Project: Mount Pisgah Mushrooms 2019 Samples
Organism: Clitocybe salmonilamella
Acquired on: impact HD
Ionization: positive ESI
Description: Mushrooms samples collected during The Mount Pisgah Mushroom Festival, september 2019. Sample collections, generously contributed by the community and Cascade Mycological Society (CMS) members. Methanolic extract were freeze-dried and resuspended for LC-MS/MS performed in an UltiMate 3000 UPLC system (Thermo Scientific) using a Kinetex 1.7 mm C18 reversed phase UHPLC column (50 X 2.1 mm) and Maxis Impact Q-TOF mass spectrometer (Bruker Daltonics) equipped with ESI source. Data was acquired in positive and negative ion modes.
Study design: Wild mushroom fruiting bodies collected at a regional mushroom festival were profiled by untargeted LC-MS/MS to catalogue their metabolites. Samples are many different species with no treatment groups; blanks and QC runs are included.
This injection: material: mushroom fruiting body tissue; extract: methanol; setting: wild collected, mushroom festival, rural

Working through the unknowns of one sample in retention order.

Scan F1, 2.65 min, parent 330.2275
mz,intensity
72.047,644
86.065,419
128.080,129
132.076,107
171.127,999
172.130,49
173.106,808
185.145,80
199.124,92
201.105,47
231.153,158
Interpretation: Ion formula probably C17H32NO5+. A better scan would help confirm this.

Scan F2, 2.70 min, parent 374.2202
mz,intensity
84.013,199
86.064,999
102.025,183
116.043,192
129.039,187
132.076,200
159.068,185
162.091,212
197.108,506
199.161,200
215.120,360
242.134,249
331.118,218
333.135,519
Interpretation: No confident match or formula.

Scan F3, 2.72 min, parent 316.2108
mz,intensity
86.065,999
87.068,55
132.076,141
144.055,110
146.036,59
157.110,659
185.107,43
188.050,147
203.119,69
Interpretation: Ion formula probably C16H30NO5+. A better scan would help confirm this. Much of the strong signal is not assigned to this ion.

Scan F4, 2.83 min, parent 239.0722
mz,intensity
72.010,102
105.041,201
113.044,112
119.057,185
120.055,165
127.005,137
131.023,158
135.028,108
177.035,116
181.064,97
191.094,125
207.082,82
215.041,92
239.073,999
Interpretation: No confident match or formula.

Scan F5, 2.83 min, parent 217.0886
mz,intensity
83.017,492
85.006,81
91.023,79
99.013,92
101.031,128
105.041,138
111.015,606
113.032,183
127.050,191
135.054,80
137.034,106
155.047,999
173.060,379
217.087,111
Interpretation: Unassigned.

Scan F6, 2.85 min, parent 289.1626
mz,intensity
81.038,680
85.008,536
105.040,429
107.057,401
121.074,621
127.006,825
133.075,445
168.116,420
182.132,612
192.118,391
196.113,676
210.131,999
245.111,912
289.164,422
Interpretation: Small ions: 133.075 C8H9N2+.

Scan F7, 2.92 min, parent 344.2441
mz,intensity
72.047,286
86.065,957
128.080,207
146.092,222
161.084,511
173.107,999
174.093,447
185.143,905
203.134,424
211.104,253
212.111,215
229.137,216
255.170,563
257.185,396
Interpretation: Small ions: 173.107 C11H13N2+.

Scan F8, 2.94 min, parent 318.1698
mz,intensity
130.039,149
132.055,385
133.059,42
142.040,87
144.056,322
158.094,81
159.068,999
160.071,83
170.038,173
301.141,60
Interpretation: Ion formula probably C18H24NO4+. A better scan would help confirm this.

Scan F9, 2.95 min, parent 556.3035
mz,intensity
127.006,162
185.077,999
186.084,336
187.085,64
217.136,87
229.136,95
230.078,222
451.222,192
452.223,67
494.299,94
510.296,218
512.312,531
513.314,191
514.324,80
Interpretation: Precursor loses CO2 to 512.312, CH2O2 to 510.296.

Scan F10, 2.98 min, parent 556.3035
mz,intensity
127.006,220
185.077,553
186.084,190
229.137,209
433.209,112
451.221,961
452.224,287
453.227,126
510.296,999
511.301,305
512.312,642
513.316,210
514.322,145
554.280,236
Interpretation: Precursor loses CO2 to 512.312, CH2O2 to 510.296.

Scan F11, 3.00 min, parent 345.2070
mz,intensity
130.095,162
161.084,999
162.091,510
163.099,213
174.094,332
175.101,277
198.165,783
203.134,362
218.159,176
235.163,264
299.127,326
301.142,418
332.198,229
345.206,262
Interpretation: No confident match or formula.

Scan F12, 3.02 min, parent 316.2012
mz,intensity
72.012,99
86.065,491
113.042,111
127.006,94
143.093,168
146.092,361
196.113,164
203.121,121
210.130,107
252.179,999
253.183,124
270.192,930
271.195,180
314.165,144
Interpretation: Small ions: 146.092 C5H12N3O2+.

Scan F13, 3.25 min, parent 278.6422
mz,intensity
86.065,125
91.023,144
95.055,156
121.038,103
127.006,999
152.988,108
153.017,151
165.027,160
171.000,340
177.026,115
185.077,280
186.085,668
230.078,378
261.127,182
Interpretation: Unassigned.

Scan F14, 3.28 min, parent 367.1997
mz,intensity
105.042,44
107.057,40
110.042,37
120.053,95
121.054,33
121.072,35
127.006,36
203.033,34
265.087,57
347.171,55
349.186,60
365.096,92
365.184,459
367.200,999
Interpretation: Ion formula probably C20H28N2NaO3+. A better scan would help confirm this.

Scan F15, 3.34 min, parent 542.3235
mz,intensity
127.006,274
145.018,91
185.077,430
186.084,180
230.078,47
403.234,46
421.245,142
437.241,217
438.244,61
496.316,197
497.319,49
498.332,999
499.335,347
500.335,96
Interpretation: Precursor loses CO2 to 498.332, CH2O2 to 496.316.

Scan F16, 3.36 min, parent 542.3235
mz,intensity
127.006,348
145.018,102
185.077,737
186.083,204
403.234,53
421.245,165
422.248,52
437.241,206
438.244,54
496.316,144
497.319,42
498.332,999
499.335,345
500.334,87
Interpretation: Precursor loses CO2 to 498.332, CH2O2 to 496.316.

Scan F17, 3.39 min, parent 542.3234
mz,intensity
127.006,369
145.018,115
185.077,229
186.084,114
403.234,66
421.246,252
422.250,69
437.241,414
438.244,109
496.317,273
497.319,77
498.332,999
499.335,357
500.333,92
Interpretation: Precursor loses CO2 to 498.332, CH2O2 to 496.317.

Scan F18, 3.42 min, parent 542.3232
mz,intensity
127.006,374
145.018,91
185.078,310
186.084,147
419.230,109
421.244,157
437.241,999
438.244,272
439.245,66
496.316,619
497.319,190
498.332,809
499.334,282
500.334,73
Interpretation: Precursor loses CO2 to 498.332, CH2O2 to 496.316.

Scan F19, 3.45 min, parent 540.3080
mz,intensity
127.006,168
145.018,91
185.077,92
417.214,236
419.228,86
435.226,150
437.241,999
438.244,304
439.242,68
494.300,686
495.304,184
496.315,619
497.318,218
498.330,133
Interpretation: Precursor loses CO2 to 496.315, CH2O2 to 494.300.

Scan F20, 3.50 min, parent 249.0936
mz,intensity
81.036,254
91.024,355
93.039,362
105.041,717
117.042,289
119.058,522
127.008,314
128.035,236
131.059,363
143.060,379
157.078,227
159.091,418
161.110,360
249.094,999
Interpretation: Not annotated.

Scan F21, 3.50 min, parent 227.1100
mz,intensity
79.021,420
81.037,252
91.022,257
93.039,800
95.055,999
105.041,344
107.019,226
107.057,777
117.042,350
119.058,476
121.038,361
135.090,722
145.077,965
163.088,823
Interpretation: Unknown.

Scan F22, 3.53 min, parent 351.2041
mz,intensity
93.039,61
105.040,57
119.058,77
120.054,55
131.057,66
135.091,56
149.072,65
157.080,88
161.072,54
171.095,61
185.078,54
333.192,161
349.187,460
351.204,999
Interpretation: Precursor loses H2O to 333.192. Small ions: 135.091 C8H11N2+.

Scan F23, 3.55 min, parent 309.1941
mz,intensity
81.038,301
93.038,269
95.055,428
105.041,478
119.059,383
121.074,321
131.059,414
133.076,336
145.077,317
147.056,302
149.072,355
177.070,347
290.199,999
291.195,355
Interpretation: Small ions: 133.076 C8H9N2+.

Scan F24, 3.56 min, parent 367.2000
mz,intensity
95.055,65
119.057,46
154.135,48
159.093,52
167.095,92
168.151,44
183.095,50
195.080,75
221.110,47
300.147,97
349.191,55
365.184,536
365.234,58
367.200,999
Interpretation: Ion formula C20H28N2NaO3+; adduct and structure open. A better scan would help confirm this.

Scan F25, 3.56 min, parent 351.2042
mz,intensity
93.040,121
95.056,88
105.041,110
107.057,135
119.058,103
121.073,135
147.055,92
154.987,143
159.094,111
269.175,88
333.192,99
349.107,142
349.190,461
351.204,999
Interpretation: Precursor loses H2O to 333.192.

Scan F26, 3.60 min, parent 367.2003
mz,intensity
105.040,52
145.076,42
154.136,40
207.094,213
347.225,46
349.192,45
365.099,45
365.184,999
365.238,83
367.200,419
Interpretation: Ion formula C20H28N2NaO3+; adduct and structure open. A better scan would help confirm this.

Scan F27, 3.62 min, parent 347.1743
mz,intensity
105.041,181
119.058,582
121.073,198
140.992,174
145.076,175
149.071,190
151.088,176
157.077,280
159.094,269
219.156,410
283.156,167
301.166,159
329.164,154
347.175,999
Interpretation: Precursor loses H2O to 329.164. Small ions: 145.076 C9H9N2+.

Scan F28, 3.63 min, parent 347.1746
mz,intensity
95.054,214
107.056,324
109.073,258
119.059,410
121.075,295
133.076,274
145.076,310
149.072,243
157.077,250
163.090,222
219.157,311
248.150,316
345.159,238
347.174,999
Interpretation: Small ions: 145.076 C9H9N2+, 133.076 C8H9N2+.

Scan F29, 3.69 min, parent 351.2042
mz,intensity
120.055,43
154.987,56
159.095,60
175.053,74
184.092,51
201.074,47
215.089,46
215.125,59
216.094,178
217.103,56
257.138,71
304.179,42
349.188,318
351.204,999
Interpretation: Small ions: 120.055 C6H6N3+.
